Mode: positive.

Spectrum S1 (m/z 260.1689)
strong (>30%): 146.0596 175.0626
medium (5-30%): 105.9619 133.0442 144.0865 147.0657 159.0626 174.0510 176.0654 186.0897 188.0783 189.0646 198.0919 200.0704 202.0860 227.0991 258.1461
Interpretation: Likely calcium adduct ion: CaC15H26N+. A better scan would help confirm this. Estimated probability 0.64. Elutes at 5.5 min.

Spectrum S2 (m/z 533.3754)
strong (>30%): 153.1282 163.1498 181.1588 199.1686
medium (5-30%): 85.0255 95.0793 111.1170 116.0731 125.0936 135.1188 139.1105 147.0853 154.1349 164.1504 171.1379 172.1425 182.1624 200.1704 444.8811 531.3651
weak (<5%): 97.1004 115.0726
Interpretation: [M+H]+ of C28H52O9; a weak lead is CCCCCCCCCC(CC(=O)OC(CCCCCCC)CC(=O)O)OC1OC(C)C(O)C(O)C1O or something close to it. Likely class: Fatty Acyls. Estimated probability 0.52. Elutes at 5.8 min.
Peaks:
97.1004 C7H13+
111.1170 C8H15+
139.1105 C9H15O+
153.1282 C10H17O+
163.1498 C12H19+
171.1379 C10H19O2+
181.1588 C12H21O+
199.1686 C12H23O2+
Ranked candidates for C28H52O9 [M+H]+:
0.26 CCCCCCCCCC(CC(=O)OC(CCCCCCC)CC(=O)O)OC1OC(C)C(O)C(O)C1O
0.18 CCCCCCCCCC(CC(=O)O)OC(=O)CC(CCCCCCC)OC1OC(C)C(O)C(O)C1O
0.56 other

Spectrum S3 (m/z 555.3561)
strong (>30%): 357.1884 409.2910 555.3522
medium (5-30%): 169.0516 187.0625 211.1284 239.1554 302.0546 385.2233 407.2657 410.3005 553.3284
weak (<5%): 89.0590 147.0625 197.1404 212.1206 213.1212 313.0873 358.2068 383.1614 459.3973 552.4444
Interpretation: Best ion formula, uncertain: C28H52NaO9+. A better scan would help confirm this. Estimated probability 0.71. Elutes at 5.7 min.
Peaks:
89.0590 C4H9O2+
211.1284 C10H20NaO3+
313.0873 C12H18NaO8+
407.2657 C20H39O8+ (C8H13NaO lost)
409.2910 C22H42NaO5+ (C6H10O4 lost)
555.3522 C28H52NaO9+ (precursor)
Ranked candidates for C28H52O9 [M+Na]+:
0.26 CCCCCCCCCC(CC(=O)O)OC(=O)CC(CCCCCCC)OC1OC(C)C(O)C(O)C1O
0.09 CCCCCCCCCC(CC(=O)OC(CCCCCCC)CC(=O)O)OC1OC(C)C(O)C(O)C1O
0.65 other

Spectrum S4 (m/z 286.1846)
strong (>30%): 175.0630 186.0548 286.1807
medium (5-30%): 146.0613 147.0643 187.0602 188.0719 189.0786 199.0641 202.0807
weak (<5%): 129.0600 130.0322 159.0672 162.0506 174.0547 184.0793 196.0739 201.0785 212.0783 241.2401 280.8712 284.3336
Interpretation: Likely calcium adduct ion: CaC17H28N+. Estimated probability 0.81. Elutes at 5.7 min.

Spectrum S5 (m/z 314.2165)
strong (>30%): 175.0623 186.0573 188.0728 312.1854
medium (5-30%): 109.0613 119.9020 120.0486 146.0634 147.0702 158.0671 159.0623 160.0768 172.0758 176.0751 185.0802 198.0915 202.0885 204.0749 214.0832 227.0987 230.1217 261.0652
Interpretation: Likely metal adduct ion. A better scan would help confirm this. Estimated probability 0.65. Elutes at 5.5 min.

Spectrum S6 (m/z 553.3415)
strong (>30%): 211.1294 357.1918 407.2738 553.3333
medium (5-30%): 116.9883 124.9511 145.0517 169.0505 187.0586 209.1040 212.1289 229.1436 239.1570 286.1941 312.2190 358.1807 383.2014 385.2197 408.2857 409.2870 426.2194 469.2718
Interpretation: Ion C28H50NaO9+, likely [M+Na]+ of C28H50O9; structure open. A better scan would help confirm this. Estimated probability 0.79. Elutes at 5.5 min.
Peaks:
169.0505 C8H9O4+
209.1040 C8H17O6+
211.1294 C10H20NaO3+
383.2014 C18H32NaO7+ (C10H18O2 lost)
407.2738 C22H40NaO5+ (C6H10O4 lost)
469.2718 C23H42NaO8+ (C5H8O lost)
553.3333 C28H50NaO9+ (precursor)
Ranked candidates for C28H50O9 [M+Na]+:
0.15 CCCCCCC=CCC(CC(=O)OC(CCCCCCC)CC(=O)O)OC1OC(C)C(O)C(O)C1O
0.05 CCCCCCCC=CC(CC(=O)O)OC(=O)CC(CCCCCCC)OC1OC(C)C(O)C(O)C1O (in silico)
0.80 other

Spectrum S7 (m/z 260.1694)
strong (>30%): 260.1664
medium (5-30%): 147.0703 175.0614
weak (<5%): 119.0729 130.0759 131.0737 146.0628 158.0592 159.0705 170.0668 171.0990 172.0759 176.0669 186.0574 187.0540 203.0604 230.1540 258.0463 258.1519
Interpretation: Likely calcium adduct ion: CaC15H26N+. A better scan would help confirm this. Estimated probability 0.68. Elutes at 5.6 min.

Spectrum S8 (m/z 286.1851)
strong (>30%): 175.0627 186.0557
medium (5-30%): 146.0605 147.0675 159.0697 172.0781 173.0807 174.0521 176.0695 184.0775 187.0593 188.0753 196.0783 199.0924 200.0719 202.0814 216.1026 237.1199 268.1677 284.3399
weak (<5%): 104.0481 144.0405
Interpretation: Ion C18H24NO2+, likely [M+H]+ of C18H23NO2; structure open. Estimated probability 0.71. Elutes at 5.6 min.
Peaks:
104.0481 C7H6N+ (C11H18O2 lost)
146.0605 C9H8NO+ (C9H16O lost)
176.0695 C10H10NO2+ (C8H14 lost)
184.0775 C12H10NO+ (C6H14O lost)
186.0557 C11H8NO2+ (C7H16 lost)
200.0719 C12H10NO2+ (C6H14 lost)
216.1026 C13H14NO2+ (C5H10 lost)
268.1677 C18H22NO+ (H2O lost)
Ranked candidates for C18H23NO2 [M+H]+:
0.23 1-hydroxy-2-(non-1-en-1-yl)quinolin-4-one, CCCCCCCC=Cc1cc(=O)c2ccccc2n1O
0.77 other

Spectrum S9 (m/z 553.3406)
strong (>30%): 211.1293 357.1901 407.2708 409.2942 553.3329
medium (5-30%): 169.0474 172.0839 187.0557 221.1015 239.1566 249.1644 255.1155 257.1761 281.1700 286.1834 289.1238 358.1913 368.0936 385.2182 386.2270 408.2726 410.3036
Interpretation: Ion C28H50NaO9+, likely [M+Na]+ of C28H50O9; structure open. A better scan would help confirm this. Estimated probability 0.84. Elutes at 5.4 min.
Peaks:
169.0474 C6H10NaO4+
211.1293 C10H20NaO3+
221.1015 C9H17O6+
249.1644 C19H21+
257.1761 C14H25O4+
281.1700 C14H26NaO4+
553.3329 C28H50NaO9+ (precursor)
Ranked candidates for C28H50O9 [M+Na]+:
0.16 CCCCCCC=CCC(CC(=O)OC(CCCCCCC)CC(=O)O)OC1OC(C)C(O)C(O)C1O
0.05 CCCCCCCC=CC(CC(=O)O)OC(=O)CC(CCCCCCC)OC1OC(C)C(O)C(O)C1O (in silico)
0.79 other

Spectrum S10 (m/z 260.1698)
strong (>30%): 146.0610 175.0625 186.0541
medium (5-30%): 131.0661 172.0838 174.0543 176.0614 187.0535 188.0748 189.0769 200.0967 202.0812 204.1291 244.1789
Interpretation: Likely calcium adduct ion: CaC15H26N+. A better scan would help confirm this. Estimated probability 0.68. Elutes at 5.8 min.

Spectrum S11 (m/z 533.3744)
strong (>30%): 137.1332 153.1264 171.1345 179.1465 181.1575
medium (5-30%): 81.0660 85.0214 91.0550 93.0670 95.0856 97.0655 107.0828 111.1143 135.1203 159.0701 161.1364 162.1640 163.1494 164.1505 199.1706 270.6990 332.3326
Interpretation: Ion C28H53O9+, likely [M+H]+ of C28H52O9; structure open. A better scan would help confirm this. Estimated probability 0.71. Elutes at 5.4 min.
Peaks:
91.0550 C7H7+
95.0856 C7H11+
97.0655 C6H9O+
137.1332 C10H17+
153.1264 C10H17O+
163.1494 C12H19+
181.1575 C12H21O+
199.1706 C12H23O2+
Ranked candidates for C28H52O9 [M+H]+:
0.30 CCCCCCCCCC(CC(=O)O)OC(=O)CC(CCCCCCC)OC1OC(C)C(O)C(O)C1O
0.26 CCCCCCCCCC(CC(=O)OC(CCCCCCC)CC(=O)O)OC1OC(C)C(O)C(O)C1O
0.44 other

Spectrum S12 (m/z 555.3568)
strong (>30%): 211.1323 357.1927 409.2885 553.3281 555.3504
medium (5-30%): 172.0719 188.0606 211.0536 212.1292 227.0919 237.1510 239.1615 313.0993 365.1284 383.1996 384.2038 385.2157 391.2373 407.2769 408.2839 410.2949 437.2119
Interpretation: Best ion formula, uncertain: C28H52NaO9+. A better scan would help confirm this. Estimated probability 0.63. Elutes at 5.6 min.
Peaks:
227.0919 C11H15O5+
237.1510 C14H21O3+
357.1927 C18H29O7+ (C10H23NaO2 lost)
383.1996 C18H32NaO7+ (C10H20O2 lost)
385.2157 C18H34NaO7+ (C10H18O2 lost)
407.2769 C22H40NaO5+ (C6H12O4 lost)
409.2885 C22H42NaO5+ (C6H10O4 lost)
555.3504 C28H52NaO9+ (precursor)
Ranked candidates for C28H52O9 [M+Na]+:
0.22 CCCCCCCCCC(CC(=O)O)OC(=O)CC(CCCCCCC)OC1OC(C)C(O)C(O)C1O
0.08 CCCCCCCCCC(CC(=O)OC(CCCCCCC)CC(=O)O)OC1OC(C)C(O)C(O)C1O
0.70 other

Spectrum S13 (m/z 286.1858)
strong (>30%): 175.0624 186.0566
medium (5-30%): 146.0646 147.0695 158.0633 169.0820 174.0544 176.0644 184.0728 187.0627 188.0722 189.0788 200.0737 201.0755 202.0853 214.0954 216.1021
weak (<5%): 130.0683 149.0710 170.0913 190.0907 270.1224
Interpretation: Likely calcium adduct ion: CaC15H29NNa+. Estimated probability 0.79. Elutes at 5.5 min.

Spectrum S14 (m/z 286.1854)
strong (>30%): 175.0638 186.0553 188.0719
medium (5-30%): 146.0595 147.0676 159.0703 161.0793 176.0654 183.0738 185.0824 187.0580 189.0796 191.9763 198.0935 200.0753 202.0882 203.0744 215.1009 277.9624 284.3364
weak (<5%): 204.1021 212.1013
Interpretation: Likely calcium adduct ion: CaC15H29NNa+. Estimated probability 0.79. Elutes at 5.6 min.

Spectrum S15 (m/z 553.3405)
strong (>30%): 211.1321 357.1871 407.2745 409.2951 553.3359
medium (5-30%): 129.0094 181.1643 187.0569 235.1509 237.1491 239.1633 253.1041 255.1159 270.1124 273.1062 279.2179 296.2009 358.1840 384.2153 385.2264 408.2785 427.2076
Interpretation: Ion C28H50NaO9+, likely [M+Na]+ of C28H50O9; structure open. A better scan would help confirm this. Estimated probability 0.85. Elutes at 5.5 min.
Peaks:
187.0569 C6H12NaO5+
237.1491 C14H21O3+
279.2179 C14H31O5+
385.2264 C20H33O7+ (C8H17NaO2 lost)
407.2745 C22H40NaO5+ (C6H10O4 lost)
553.3359 C28H50NaO9+ (precursor)
Ranked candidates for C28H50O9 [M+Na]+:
0.16 CCCCCCC=CCC(CC(=O)OC(CCCCCCC)CC(=O)O)OC1OC(C)C(O)C(O)C1O
0.05 CCCCCCCC=CC(CC(=O)O)OC(=O)CC(CCCCCCC)OC1OC(C)C(O)C(O)C1O (in silico)
0.79 other

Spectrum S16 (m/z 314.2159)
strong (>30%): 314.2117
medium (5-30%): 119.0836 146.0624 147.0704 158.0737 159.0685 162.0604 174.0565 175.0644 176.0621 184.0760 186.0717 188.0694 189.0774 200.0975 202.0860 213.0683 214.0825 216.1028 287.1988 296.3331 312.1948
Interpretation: Best ion formula, uncertain: C20H28NO2+. A better scan would help confirm this. Estimated probability 0.59. Elutes at 5.5 min.
Peaks:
119.0836 C9H11+ (C11H17NO2 lost)
174.0565 C10H8NO2+ (C10H20 lost)
184.0760 C12H10NO+ (C8H18O lost)
188.0694 C11H10NO2+ (C9H18 lost)
202.0860 C12H12NO2+ (C8H16 lost)
216.1028 C13H14NO2+ (C7H14 lost)
287.1988 C19H27O2+ (HCN lost)
314.2117 C20H28NO2+ (precursor)
Ranked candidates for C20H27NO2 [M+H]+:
0.21 1-hydroxy-2-[(Z)-undec-4-enyl]quinolin-4-one, CCCCCCC=CCCCc1cc(=O)c2ccccc2n1O
0.03 1-methoxy-3-methyl-2-[(E)-non-2-enyl]quinolin-4-one, CCCCCCC=CCc1c(C)c(=O)c2ccccc2n1OC
0.76 other

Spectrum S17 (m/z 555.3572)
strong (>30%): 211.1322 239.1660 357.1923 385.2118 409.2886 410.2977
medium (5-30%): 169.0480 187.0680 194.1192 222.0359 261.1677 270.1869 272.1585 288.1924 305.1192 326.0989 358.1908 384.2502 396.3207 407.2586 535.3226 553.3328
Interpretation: Ion C28H52NaO9+, likely [M+Na]+ of C28H52O9; structure open. A better scan would help confirm this. Estimated probability 0.78. Elutes at 5.7 min.
Peaks:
239.1660 C14H23O3+
261.1677 C13H25O5+
409.2886 C22H42NaO5+ (C6H10O4 lost)
Ranked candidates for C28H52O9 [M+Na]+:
0.32 CCCCCCCCCC(CC(=O)O)OC(=O)CC(CCCCCCC)OC1OC(C)C(O)C(O)C1O
0.08 CCCCCCCCCC(CC(=O)OC(CCCCCCC)CC(=O)O)OC1OC(C)C(O)C(O)C1O
0.60 other

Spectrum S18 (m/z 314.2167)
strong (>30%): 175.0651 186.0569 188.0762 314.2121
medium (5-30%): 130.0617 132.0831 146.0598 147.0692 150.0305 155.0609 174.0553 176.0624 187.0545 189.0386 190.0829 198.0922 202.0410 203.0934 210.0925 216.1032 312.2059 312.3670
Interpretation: Likely metal adduct ion. A better scan would help confirm this. Estimated probability 0.68. Elutes at 5.6 min.

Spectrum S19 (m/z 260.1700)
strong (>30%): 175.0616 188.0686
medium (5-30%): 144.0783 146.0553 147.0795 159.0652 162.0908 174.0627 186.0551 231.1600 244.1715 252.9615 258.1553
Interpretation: Likely calcium adduct ion: CaC15H26N+. A better scan would help confirm this. Estimated probability 0.75. Elutes at 5.7 min.

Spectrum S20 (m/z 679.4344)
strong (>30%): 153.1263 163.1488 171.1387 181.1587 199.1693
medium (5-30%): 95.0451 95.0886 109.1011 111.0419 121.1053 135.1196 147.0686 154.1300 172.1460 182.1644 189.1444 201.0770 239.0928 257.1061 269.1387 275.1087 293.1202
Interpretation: [M+H]+ of C34H62O13; a weak lead is CCCCCCCCCC(CC(=O)OC(CCCCCCC)CC(=O)O)OC1OC(C)C(O)C(O)C1OC1OC(C)C(O)C(O)C1O or something close to it. Likely class: Fatty Acyls. Estimated probability 0.52. Elutes at 5.4 min.
Peaks:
109.1011 C8H13+
153.1263 C10H17O+
163.1488 C12H19+
171.1387 C10H19O2+
181.1587 C12H21O+
199.1693 C12H23O2+
201.0770 C9H13O5+
239.0928 C12H15O5+
269.1387 C14H21O5+
275.1087 C19H15O2+
Ranked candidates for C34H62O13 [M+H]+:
0.17 CCCCCCCCCC(CC(=O)OC(CCCCCCC)CC(=O)O)OC1OC(C)C(O)C(O)C1OC1OC(C)C(O)C(O)C1O
0.14 CCCCCCCCCC(CC(=O)O)OC(=O)CC(CCCCCCC)OC1OC(C)C(O)C(O)C1OC1OC(C)C(O)C(O)C1O
0.69 other

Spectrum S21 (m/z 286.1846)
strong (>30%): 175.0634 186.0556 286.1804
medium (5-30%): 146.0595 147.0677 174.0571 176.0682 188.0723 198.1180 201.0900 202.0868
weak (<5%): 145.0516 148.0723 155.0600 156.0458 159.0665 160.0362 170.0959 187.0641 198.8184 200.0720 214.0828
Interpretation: Likely calcium adduct ion: CaC15H29NNa+. Estimated probability 0.79. Elutes at 5.8 min.

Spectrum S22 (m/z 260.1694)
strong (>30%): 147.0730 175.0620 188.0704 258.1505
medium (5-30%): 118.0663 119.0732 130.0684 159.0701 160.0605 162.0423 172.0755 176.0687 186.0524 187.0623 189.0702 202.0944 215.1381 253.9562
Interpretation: Likely calcium adduct ion: CaC15H26N+. A better scan would help confirm this. Estimated probability 0.66. Elutes at 5.4 min.

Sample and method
Species: Pseudomonas aeruginosa
Acquired on: microTOF LC
Extract: ethyl acetate/methanol
Strain: PA14
Genotype: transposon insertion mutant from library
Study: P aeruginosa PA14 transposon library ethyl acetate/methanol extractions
Tags: proteomics
Accession: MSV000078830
